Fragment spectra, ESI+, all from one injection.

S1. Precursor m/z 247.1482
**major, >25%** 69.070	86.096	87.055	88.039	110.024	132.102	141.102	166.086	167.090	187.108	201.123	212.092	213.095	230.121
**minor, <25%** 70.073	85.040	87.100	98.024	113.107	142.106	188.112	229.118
C10H20N3O4+; most likely C10H19N3O4 as [M+H]+. No structure assigned. Likely class: Carboxylic acids and derivatives. What was isolated is the M+1 isotope of that ion. Confidence 0.92. Observed at 1.7 min.

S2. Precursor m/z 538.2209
**major, >25%** 72.081 [C4H10N+]	107.049 [C7H7O+]	206.118 [C12H16NO2+]	222.112 [C12H16NO3+]	458.265 [C25H36N3O5+ (SO3 lost)]
**minor, <25%** 58.065	70.065 [C4H8N+]	84.044 [C4H6NO+]	84.081 [C5H10N+]	86.096 [C5H12N+]	100.076 [C5H10NO+]	110.071 [C5H8N3+]	112.112	120.081 [C8H10N+]	123.044 [C7H7O2+]	129.102 [C6H13N2O+]	136.076 [C8H10NO+]	149.060 [C9H9O2+]	165.055 [C9H9O3+]	205.133 [C12H17N2O+]	277.191 [C16H25N2O2+]	294.218 [C16H28N3O2+]
C25H36N3O8S+; most likely C25H35N3O8S as [M+H]+. No structure assigned. A better scan would help confirm this. Confidence 0.89. Observed at 3.7 min.

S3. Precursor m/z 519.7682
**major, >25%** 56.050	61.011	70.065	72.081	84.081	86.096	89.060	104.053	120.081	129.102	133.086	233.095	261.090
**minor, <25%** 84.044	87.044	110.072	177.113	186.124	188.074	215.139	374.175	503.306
Low-mass fragments fit 133.086 C6H13O3+, 129.102 C6H13N2O+, 120.081 C8H10N+, 110.072 C5H8N3+, 89.060 C4H9O2+, 87.044 C4H7O2+, 86.096 C5H12N+, 84.081 C5H10N+, 84.044 C4H6NO+, 72.081 C4H10N+, 70.065 C4H8N+, 56.050 C3H6N+. Commonly read as 133.086 (polyethylene glycol unit), 120.081 (phenylalanine immonium), 89.060 (polyethylene glycol unit), though other structures fit. No confident formula. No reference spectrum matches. Observed at 4.2 min.

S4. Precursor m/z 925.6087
**major, >25%** 70.065 [C4H8N+]	72.081 [C4H10N+]	86.096 [C5H12N+]	185.165 [C10H21N2O+]	213.160 [C11H21N2O2+]	925.608 [C44H81N10O11+ precursor]
**minor, <25%** 84.044 [C4H6NO+]	84.081 [C5H10N+]	110.071 [C5H8N3+]	120.081 [C8H10N+]	129.102 [C6H13N2O+]	130.086 [C6H12NO2+]	136.076 [C8H10NO+]	147.113 [C6H15N2O2+]	153.102 [C8H13N2O+]	171.113 [C8H15N2O2+]	181.097 [C9H13N2O2+]	199.108 [C9H15N2O3+]	256.165 [C12H22N3O3+]	284.196 [C14H26N3O3+]	355.233	458.295 [C20H44NO10+]
C44H81N10O11+; most likely C44H80N10O11 as [M+H]+. No structure assigned. Confidence 0.77. Observed at 4.2 min.

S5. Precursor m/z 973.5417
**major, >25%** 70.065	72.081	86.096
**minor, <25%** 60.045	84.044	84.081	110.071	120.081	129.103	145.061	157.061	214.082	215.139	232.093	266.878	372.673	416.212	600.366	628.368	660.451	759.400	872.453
Low-mass fragments fit 157.061 C6H9N2O3+, 145.061 C5H9N2O3+, 129.103 C6H13N2O+, 120.081 C8H10N+, 110.071 C5H8N3+, 86.096 C5H12N+, 84.081 C5H10N+, 84.044 C4H6NO+, 72.081 C4H10N+, 70.065 C4H8N+, 60.045 C2H6NO+. Commonly read as 86.096 (leucine or isoleucine immonium), 70.065 (proline immonium), though other structures fit. No confident formula. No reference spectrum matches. Observed at 4.5 min.

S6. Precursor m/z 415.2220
**major, >25%** 72.081 [C4H10N+]	86.096 [C5H12N+]	107.049 [C7H7O+]	137.060 [C8H9O2+]
**minor, <25%** 69.070 [C5H9+]	70.065 [C4H8N+]	143.118 [C7H15N2O+]	159.091 [C10H11N2+]	170.060 [C11H8NO+]	171.113 [C8H15N2O2+]	179.071 [C10H11O3+]	199.180 [C11H23N2O+]	220.133 [C13H18NO2+]	227.176	229.155 [C11H21N2O3+]	237.160 [C13H21N2O2+]	245.186 [C12H25N2O3+]	250.144 [C14H20NO3+]	267.171 [C14H23N2O3+]	284.197	415.224 [C23H31N2O5+ precursor]
C23H31N2O5+; most likely C23H30N2O5 as [M+H]+. No structure assigned. A better scan would help confirm this. Confidence 0.87. Observed at 4.5 min.
Chance of each structure for C23H30N2O5 [M+H]+: 0.17 COc1cc(CCC(=O)NCCCCNC(=O)CCc2ccc(O)cc2)ccc1O (in silico); 0.83 not listed

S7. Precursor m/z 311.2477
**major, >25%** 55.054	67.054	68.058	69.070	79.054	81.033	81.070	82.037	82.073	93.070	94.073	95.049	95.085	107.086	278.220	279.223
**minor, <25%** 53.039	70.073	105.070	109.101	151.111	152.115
Precursor loses CH4O to 279.223. Low-mass fragments fit 109.101 C8H13+, 107.086 C8H11+, 105.070 C8H9+, 95.085 C7H11+, 95.049 C6H7O+, 93.070 C7H9+, 81.070 C6H9+, 81.033 C5H5O+, 79.054 C6H7+, 69.070 C5H9+, 67.054 C5H7+, 55.054 C4H7+, 53.039 C4H5+. No confident formula. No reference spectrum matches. Observed at 8.3 min.

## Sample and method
Species: Mus musculus
Instrument: Q Exactive
Sample metadata: genotype: wild type; material: feces; extract: 70% methanol
Dataset: BAAT knockout mouse metabolome
